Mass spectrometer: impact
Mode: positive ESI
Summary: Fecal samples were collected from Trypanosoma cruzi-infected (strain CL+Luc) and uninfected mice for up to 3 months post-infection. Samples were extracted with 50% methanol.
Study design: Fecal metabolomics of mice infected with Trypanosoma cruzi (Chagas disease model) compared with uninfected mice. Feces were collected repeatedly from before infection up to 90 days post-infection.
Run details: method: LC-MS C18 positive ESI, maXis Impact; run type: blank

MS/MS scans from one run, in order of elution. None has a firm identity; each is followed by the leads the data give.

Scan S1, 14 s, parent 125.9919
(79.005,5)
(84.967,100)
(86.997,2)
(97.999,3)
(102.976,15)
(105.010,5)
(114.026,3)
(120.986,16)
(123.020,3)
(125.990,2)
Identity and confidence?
Reads as inorganic or metal-containing ion. Estimated probability 0.80.

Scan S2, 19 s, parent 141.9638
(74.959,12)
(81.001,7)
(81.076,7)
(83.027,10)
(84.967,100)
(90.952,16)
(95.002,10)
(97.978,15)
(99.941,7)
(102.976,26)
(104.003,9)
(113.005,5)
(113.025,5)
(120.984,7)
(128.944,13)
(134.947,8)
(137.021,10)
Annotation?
Reads as inorganic or metal-containing ion. Estimated probability 0.80.

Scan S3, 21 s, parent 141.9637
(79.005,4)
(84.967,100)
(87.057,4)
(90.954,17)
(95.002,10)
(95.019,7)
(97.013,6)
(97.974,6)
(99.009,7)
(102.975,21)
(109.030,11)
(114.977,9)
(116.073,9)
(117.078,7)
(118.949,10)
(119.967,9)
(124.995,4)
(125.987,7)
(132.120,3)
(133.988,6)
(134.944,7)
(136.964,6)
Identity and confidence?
Reads as inorganic or metal-containing ion. A better scan would help confirm this. Estimated probability 0.78.

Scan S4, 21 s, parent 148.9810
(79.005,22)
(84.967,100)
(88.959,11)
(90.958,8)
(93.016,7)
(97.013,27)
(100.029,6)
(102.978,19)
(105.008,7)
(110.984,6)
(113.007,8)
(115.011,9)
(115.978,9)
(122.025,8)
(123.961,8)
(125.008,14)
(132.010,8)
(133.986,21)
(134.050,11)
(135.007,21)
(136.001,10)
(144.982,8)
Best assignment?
Precursor loses C2H4O2 to 88.959.

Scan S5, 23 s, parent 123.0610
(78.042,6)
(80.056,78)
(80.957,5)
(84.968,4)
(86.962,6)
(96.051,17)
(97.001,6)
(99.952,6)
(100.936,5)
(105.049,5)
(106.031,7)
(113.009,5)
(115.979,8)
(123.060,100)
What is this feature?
Precursor loses HCN to 96.051, HNCO to 80.056.

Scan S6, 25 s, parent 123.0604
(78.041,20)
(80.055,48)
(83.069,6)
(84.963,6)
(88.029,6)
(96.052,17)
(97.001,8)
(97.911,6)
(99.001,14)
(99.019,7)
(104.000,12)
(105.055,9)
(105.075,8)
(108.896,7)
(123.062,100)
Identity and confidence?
Precursor loses HNCO to 80.055.

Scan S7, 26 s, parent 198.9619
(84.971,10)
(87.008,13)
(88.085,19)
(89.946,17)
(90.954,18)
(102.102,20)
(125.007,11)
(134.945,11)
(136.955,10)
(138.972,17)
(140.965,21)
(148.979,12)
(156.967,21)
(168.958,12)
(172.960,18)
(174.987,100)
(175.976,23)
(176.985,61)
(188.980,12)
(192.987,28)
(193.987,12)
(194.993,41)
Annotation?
Precursor loses CH2O2 + H2O to 134.945.

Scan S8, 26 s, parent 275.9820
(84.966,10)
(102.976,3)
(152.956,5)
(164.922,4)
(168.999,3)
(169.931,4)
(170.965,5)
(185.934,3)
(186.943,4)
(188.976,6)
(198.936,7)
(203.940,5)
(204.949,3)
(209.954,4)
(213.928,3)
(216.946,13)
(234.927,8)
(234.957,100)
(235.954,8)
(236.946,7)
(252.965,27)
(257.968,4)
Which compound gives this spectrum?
Reads as inorganic or metal-containing ion. Estimated probability 0.80.
